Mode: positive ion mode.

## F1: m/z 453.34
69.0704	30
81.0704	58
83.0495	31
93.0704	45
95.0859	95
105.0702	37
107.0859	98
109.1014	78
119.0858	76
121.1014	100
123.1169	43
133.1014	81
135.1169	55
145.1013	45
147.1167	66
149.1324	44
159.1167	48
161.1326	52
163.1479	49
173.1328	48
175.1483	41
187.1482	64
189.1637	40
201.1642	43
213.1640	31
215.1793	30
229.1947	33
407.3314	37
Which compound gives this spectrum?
Small ions: 173.1328 C13H17+, 163.1479 C12H19+, 161.1326 C12H17+, 159.1167 C12H15+, 149.1324 C11H17+, 147.1167 C11H15+, 145.1013 C11H13+, 133.1014 C10H13+, 123.1169 C9H15+, 119.0858 C9H11+, 109.1014 C8H13+, 107.0859 C8H11+, 105.0702 C8H9+, 95.0859 C7H11+, 93.0704 C7H9+, 83.0495 C5H7O+, 81.0704 C6H9+, 69.0704 C5H9+. Elutes at 6.1 min.

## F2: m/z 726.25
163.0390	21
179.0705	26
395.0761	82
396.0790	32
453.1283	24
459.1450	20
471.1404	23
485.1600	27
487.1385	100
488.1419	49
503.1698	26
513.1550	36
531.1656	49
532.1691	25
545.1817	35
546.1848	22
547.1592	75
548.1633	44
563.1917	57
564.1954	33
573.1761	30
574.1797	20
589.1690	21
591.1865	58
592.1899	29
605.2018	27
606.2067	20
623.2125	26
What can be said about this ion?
Ion formula probably C37H41O15+. The selected precursor is its M+1 isotope peak. Elutes at 6.1 min.

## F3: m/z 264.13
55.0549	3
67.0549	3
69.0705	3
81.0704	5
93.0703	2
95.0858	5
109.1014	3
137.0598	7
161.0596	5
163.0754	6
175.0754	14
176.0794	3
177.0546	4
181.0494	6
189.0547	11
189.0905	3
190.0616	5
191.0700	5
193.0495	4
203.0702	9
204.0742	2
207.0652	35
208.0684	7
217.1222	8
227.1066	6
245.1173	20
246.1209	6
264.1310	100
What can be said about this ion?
Small ions: 55.0549 C4H7+. Elutes at 6.2 min.

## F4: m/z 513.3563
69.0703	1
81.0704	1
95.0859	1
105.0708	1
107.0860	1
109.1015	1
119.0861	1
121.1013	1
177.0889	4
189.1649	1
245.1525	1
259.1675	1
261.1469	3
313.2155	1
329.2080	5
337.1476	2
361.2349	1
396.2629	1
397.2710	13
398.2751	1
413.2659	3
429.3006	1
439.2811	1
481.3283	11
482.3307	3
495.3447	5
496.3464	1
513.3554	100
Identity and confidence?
Small ions: 119.0861 C9H11+, 109.1015 C8H13+, 107.0860 C8H11+, 105.0708 C8H9+, 95.0859 C7H11+, 81.0704 C6H9+, 69.0703 C5H9+. Elutes at 6.2 min.

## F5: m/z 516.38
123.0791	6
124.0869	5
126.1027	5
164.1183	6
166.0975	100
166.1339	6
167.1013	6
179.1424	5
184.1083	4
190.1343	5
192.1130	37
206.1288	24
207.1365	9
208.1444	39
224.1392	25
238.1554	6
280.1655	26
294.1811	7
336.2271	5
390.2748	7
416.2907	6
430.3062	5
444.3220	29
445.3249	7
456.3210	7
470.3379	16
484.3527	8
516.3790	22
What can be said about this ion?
Small ions: 166.1339 C9H16N3+, 166.0975 C8H12N3O+, 164.1183 C9H14N3+, 126.1027 C6H12N3+. Elutes at 6.2 min.

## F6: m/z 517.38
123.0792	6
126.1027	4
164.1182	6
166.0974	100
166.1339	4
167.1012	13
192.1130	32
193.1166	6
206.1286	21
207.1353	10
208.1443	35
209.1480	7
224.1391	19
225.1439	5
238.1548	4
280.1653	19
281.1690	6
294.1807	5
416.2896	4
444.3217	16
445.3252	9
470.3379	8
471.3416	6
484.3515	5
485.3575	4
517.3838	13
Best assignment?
Small ions: 166.0974 C8H12N3O+, 164.1182 C9H14N3+. Elutes at 6.2 min.

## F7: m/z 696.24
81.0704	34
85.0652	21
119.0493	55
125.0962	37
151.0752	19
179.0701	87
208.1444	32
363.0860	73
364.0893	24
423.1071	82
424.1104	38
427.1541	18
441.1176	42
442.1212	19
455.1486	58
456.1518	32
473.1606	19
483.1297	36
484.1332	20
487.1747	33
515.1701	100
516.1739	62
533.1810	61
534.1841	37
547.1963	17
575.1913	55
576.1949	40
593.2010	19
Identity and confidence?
Ion formula probably C36H39O14+. The selected precursor is its M+1 isotope peak. Elutes at 6.2 min.

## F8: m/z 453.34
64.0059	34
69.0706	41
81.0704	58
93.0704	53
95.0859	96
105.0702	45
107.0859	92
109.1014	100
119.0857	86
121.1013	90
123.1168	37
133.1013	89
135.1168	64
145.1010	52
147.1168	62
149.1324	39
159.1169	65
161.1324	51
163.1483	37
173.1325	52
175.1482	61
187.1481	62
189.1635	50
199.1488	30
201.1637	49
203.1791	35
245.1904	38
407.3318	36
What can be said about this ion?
Small ions: 173.1325 C13H17+, 163.1483 C12H19+, 161.1324 C12H17+, 159.1169 C12H15+, 149.1324 C11H17+, 147.1168 C11H15+, 145.1010 C11H13+, 133.1013 C10H13+, 123.1168 C9H15+, 119.0857 C9H11+, 109.1014 C8H13+, 107.0859 C8H11+, 105.0702 C8H9+, 95.0859 C7H11+, 93.0704 C7H9+, 81.0704 C6H9+, 69.0706 C5H9+. Elutes at 6.2 min.

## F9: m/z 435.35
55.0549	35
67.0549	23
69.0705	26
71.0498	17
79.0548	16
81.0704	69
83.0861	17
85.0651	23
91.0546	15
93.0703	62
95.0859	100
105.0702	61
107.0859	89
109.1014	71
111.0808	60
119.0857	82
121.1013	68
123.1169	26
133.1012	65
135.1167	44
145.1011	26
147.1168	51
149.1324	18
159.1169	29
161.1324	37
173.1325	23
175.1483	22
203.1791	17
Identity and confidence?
Small ions: 173.1325 C13H17+, 161.1324 C12H17+, 159.1169 C12H15+, 149.1324 C11H17+, 147.1168 C11H15+, 145.1011 C11H13+, 133.1012 C10H13+, 123.1169 C9H15+, 119.0857 C9H11+, 111.0808 C7H11O+, 109.1014 C8H13+, 107.0859 C8H11+, 105.0702 C8H9+, 95.0859 C7H11+, 93.0703 C7H9+, 91.0546 C7H7+, 85.0651 C5H9O+, 83.0861 C6H11+, 81.0704 C6H9+, 79.0548 C6H7+, 71.0498 C4H7O+, 69.0705 C5H9+, 67.0549 C5H7+, 55.0549 C4H7+. Elutes at 6.2 min.

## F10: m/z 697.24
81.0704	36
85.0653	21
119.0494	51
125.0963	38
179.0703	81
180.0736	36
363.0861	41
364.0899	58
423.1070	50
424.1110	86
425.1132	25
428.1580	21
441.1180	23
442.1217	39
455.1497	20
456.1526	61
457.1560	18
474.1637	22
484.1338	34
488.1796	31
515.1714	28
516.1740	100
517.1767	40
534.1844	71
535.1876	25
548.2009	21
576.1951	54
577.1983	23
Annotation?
Ion formula probably C36H39O14+. The selected precursor is its M+2 isotope peak. Elutes at 6.2 min.

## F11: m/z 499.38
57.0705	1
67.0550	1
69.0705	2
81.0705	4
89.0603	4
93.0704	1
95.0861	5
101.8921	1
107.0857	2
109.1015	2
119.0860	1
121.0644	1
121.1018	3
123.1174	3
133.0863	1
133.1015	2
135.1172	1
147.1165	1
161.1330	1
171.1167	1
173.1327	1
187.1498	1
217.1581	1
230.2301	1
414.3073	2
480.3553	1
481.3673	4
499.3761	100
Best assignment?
Small ions: 173.1327 C13H17+, 171.1167 C13H15+, 161.1330 C12H17+, 147.1165 C11H15+, 133.1015 C10H13+, 133.0863 C6H13O3+, 123.1174 C9H15+, 119.0860 C9H11+, 109.1015 C8H13+, 107.0857 C8H11+, 95.0861 C7H11+, 93.0704 C7H9+, 89.0603 C4H9O2+, 81.0705 C6H9+, 69.0705 C5H9+, 67.0550 C5H7+, 57.0705 C4H9+. Elutes at 6.2 min.

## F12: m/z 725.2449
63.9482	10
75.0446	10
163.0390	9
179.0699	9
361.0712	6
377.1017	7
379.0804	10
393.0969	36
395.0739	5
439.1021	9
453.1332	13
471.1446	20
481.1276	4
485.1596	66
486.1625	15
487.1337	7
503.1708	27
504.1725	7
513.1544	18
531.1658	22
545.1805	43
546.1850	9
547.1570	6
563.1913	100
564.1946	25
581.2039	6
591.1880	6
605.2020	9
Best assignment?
Small ions: 75.0446 C3H7O2+. Elutes at 6.2 min.

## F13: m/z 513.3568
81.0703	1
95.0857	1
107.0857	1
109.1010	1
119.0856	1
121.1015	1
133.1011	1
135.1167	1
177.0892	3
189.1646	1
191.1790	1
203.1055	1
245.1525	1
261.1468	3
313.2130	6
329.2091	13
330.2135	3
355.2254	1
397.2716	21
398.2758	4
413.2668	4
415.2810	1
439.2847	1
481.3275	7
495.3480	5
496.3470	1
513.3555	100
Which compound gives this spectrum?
Small ions: 109.1010 C8H13+, 95.0857 C7H11+, 81.0703 C6H9+. Elutes at 6.2 min.

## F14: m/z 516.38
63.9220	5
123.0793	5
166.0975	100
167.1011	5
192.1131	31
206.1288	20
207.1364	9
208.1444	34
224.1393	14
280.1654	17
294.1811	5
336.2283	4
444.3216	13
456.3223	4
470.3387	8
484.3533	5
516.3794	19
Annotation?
Small ions: 166.0975 C8H12N3O+. Elutes at 6.2 min.

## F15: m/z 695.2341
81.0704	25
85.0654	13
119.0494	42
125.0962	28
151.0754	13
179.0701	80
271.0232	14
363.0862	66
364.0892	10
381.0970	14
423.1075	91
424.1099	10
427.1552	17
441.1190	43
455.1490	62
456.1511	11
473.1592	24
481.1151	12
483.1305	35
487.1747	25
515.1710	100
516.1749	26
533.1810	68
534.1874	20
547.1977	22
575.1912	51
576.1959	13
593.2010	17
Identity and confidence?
Small ions: 125.0962 C8H13O+, 85.0654 C5H9O+, 81.0704 C6H9+. Elutes at 6.2 min.

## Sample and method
Sample origin: Euphorbiaceae
Instrument: Q-Exactive Plus
Preparation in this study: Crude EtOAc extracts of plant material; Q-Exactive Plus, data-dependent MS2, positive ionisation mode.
Method: Q-Exactive Plus, ddMS2, positive mode
Setting: New Caledonia
Extract: ethyl acetate
Material: plant crude extract
Data set: New Caledonian Euphorbiaceae part1
Accession: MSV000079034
